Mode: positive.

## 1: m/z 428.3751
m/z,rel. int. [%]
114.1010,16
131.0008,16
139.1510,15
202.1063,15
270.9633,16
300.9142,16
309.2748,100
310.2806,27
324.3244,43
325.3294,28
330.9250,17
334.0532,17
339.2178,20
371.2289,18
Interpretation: Best ion formula, uncertain: C25H50NO4+. Much of the strong signal is not assigned to this ion. RT = 7.5 min

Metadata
Study organism: Homo sapiens
Mass spectrometer: maXis
Preparation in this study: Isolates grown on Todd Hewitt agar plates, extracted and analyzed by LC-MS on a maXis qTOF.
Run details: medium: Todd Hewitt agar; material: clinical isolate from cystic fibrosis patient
Dataset: CF Strains Todd Hewitt Agar
